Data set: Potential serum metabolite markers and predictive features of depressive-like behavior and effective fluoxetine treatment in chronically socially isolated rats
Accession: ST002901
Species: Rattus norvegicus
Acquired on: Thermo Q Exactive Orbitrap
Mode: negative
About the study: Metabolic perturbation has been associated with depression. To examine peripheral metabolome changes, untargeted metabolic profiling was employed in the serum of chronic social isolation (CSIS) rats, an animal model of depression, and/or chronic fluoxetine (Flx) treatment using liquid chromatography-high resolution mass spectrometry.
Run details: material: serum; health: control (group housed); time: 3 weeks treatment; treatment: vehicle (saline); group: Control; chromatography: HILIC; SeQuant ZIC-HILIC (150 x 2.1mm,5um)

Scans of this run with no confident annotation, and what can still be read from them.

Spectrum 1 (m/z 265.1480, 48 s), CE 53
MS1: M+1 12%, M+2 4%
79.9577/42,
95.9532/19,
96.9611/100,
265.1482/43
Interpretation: [M-H]- of C12H26O4S; a weak lead is Dodecyl sulfate, CCCCCCCCCCCCOS(=O)(=O)O or something close to it. Class: Organic sulfuric acids and derivatives.
Annotated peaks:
  m/z 265.1482 precursor
  m/z 96.9611 HO4S- loss of C12H24
Chance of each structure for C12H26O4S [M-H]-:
  Dodecyl sulfate, CCCCCCCCCCCCOS(=O)(=O)O: 61%
  not listed: 39%

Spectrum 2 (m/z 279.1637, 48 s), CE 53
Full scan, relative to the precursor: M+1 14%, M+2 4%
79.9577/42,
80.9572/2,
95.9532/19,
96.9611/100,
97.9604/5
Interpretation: Probably not a sample metabolite as such: calcium adduct ion, CaC15H27O2-.

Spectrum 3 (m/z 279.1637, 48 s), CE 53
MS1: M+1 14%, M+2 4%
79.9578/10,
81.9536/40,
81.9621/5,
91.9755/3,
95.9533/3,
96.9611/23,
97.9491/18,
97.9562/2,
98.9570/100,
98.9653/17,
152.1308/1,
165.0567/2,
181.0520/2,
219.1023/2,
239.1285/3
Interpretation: Likely inorganic or metal-containing ion.

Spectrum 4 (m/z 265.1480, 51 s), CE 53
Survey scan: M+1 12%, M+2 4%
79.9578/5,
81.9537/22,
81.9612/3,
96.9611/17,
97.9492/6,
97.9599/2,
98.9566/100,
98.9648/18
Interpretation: Likely inorganic or metal-containing ion.

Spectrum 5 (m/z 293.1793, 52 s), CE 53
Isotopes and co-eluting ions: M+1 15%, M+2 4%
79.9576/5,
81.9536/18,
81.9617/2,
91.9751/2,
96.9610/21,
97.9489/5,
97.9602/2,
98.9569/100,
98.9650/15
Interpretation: Composition C14H29O4S-; not identified further. This scan alone may not settle the call. Some main peaks are unassigned, so the spectrum may be mixed.

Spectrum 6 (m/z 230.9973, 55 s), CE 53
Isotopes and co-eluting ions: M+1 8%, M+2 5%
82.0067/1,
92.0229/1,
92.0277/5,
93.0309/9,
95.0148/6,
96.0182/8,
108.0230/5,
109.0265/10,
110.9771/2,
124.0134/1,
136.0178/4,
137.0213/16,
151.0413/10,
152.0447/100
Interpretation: Best ion formula, uncertain: C8H7O6S-. Some main peaks are unassigned, so the spectrum may be mixed.

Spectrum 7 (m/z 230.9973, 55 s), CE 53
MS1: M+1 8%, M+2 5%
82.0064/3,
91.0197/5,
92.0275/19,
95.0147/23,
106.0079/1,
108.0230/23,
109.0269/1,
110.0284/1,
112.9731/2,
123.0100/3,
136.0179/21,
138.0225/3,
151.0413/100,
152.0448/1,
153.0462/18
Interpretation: Best ion formula, uncertain: C8H7O6S-.
Annotated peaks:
  m/z 151.0413 C8H7O3- loss of SO3
  m/z 136.0179 C7H4O3-•
  m/z 108.0230 C6H4O2-•
  m/z 95.0147 C5H3O2- loss of C3H4O4S
  m/z 92.0275 C6H4O-•
Chance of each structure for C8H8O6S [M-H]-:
  methyl-4-hydroxybenzoate O-sulfate, COC(=O)c1ccc(OS(=O)(=O)O)cc1: 19%
  Vanillin-4-sulfate, COc1cc(C=O)ccc1OS(=O)(=O)O: 4%
  not listed: 77%

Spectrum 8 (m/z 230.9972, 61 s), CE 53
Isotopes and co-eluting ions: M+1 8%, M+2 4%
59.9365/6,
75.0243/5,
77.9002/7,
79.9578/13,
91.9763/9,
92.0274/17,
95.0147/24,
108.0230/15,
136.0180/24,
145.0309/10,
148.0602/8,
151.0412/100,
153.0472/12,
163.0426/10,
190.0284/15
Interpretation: Best ion formula, uncertain: C8H7O6S-.
Annotated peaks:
  m/z 151.0412 C8H7O3- loss of SO3
  m/z 95.0147 C5H3O2- loss of C3H4O4S
  m/z 92.0274 C6H4O-•
Chance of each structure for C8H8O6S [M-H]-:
  methyl-4-hydroxybenzoate O-sulfate, COC(=O)c1ccc(OS(=O)(=O)O)cc1: 18%
  Vanillin-4-sulfate, COc1cc(C=O)ccc1OS(=O)(=O)O: 4%
  not listed: 78%

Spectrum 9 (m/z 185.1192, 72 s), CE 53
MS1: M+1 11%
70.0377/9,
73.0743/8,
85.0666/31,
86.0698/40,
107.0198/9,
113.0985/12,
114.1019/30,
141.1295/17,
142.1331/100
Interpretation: Losses from the precursor: CO2 to 141.1295.

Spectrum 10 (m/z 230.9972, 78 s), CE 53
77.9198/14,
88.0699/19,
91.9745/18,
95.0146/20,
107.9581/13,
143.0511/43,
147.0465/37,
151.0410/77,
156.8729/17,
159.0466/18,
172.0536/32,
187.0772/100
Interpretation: Losses from the precursor: SO3 to 151.0410. The spectrum may be mixed.

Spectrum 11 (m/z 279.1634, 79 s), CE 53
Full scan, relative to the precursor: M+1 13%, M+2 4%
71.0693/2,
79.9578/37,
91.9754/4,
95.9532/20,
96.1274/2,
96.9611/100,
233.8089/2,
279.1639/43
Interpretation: Probably not a sample metabolite as such: calcium adduct ion, CaC15H27O2-.

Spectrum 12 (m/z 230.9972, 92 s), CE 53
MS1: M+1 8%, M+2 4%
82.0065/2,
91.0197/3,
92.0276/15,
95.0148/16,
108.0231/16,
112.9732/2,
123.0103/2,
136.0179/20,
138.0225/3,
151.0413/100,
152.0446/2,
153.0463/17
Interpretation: Best ion formula, uncertain: C8H7O6S-.
Annotated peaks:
  m/z 151.0413 C8H7O3- loss of SO3
  m/z 136.0179 C7H4O3-•
  m/z 95.0148 C5H3O2- loss of C3H4O4S
  m/z 92.0276 C6H4O-•
Chance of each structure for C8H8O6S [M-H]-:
  methyl-4-hydroxybenzoate O-sulfate, COC(=O)c1ccc(OS(=O)(=O)O)cc1: 22%
  Vanillin-4-sulfate, COc1cc(C=O)ccc1OS(=O)(=O)O: 4%
  not listed: 74%

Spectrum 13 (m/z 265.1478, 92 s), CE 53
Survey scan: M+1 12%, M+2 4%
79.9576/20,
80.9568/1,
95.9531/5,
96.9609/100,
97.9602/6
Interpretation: Likely Dodecyl sulfate, CCCCCCCCCCCCOS(=O)(=O)O or a close isomer (C12H26O4S, [M-H]-). Class: Organic sulfuric acids and derivatives.
Annotated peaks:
  m/z 96.9609 HO4S- loss of C12H24
Chance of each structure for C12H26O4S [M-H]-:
  Dodecyl sulfate, CCCCCCCCCCCCOS(=O)(=O)O: 46%
  not listed: 54%

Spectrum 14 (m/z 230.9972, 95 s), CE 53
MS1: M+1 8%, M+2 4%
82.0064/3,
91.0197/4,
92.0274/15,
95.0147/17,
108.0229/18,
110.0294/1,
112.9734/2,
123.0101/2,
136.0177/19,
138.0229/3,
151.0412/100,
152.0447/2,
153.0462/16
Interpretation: [M-H]- of C8H8O6S; a weak lead is methyl-4-hydroxybenzoate O-sulfate, COC(=O)c1ccc(OS(=O)(=O)O)cc1 or something close to it.
Annotated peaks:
  m/z 151.0412 C8H7O3- loss of SO3
  m/z 136.0177 C7H4O3-•
  m/z 108.0229 C6H4O2-•
  m/z 95.0147 C5H3O2- loss of C3H4O4S
  m/z 92.0274 C6H4O-•
Chance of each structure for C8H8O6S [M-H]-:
  methyl-4-hydroxybenzoate O-sulfate, COC(=O)c1ccc(OS(=O)(=O)O)cc1: 42%
  Vanillin-4-sulfate, COc1cc(C=O)ccc1OS(=O)(=O)O: 4%
  COC(=O)c1cccc(OS(=O)(=O)O)c1 (in silico): 3%
  not listed: 51%

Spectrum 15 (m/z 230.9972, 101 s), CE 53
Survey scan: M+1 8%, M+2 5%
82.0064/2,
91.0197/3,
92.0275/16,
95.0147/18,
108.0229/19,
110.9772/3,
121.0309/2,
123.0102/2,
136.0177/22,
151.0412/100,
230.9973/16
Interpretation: Best ion formula, uncertain: C8H7O6S-.
Annotated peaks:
  m/z 230.9973 precursor
  m/z 151.0412 C8H7O3- loss of SO3
  m/z 136.0177 C7H4O3-•
  m/z 108.0229 C6H4O2-•
  m/z 95.0147 C5H3O2- loss of C3H4O4S
  m/z 92.0275 C6H4O-•
Chance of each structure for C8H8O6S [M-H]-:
  methyl-4-hydroxybenzoate O-sulfate, COC(=O)c1ccc(OS(=O)(=O)O)cc1: 22%
  Vanillin-4-sulfate, COc1cc(C=O)ccc1OS(=O)(=O)O: 4%
  not listed: 74%

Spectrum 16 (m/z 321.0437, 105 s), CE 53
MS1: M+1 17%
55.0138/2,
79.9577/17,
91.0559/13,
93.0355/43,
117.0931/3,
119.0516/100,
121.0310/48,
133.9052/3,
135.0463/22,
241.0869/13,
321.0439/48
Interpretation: Composition C15H13O6S-; not identified further.

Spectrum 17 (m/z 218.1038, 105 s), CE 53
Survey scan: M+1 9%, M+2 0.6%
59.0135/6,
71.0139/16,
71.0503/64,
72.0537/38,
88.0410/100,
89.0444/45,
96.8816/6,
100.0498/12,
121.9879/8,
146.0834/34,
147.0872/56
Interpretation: [M-H]- of C9H17NO5, probably pantothenic acid, CC(C)(CO)C(O)C(=O)NCCC(=O)O. Class: Organooxygen compounds.
Annotated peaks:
  m/z 146.0834 C6H12NO3- loss of C3H4O2
  m/z 88.0410 C3H6NO2- loss of C6H10O3
  m/z 71.0503 C4H7O- loss of C5H9NO4
  m/z 71.0139 C3H3O2- loss of C6H13NO3
  m/z 59.0135 C2H3O2- acetate or sugar cross-ring ion
Chance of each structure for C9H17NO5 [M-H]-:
  pantothenic acid, CC(C)(CO)C(O)C(=O)NCCC(=O)O: 72%
  CC(C)(CO)C(O)C(=O)OCCC(N)=O: 6%
  3-[(2,5-dihydroxy-4-methylpentanoyl)amino]propanoic acid, CC(CO)CC(O)C(=O)NCCC(=O)O: 3%
  not listed: 19%

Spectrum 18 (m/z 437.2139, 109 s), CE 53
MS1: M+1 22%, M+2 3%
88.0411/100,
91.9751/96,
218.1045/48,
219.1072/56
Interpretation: Composition C18H33N2O10-; not identified further. This scan alone may not settle the call.
Annotated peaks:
  m/z 218.1045 C9H16NO5-
  m/z 88.0411 C3H6NO2-

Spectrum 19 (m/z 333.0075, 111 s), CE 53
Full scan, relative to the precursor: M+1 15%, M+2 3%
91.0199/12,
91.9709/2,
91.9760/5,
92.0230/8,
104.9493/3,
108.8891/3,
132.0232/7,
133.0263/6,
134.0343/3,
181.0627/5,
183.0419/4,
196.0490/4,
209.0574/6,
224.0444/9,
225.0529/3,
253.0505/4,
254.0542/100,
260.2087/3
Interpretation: Composition C15H9O7S-; not identified further. This scan alone may not settle the call. Some main peaks are unassigned, so the spectrum may be mixed.

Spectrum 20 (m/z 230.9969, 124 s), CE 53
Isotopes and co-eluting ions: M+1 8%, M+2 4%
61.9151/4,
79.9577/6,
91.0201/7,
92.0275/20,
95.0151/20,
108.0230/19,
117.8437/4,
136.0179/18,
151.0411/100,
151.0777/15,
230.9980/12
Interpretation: Best ion formula, uncertain: C8H7O6S-.
Annotated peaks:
  m/z 230.9980 precursor
  m/z 151.0411 C8H7O3- loss of SO3
  m/z 136.0179 C7H4O3-•
  m/z 95.0151 C5H3O2- loss of C3H4O4S
  m/z 92.0275 C6H4O-•
Chance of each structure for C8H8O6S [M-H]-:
  methyl-4-hydroxybenzoate O-sulfate, COC(=O)c1ccc(OS(=O)(=O)O)cc1: 22%
  Vanillin-4-sulfate, COc1cc(C=O)ccc1OS(=O)(=O)O: 4%
  not listed: 74%

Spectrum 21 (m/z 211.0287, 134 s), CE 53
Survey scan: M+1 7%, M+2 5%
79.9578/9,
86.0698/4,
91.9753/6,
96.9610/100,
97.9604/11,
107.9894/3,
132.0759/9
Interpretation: Likely inorganic or metal-containing ion.

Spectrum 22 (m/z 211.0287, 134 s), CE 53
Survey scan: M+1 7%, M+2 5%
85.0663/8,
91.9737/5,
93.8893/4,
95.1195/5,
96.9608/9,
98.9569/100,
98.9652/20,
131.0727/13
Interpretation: Likely inorganic or metal-containing ion.
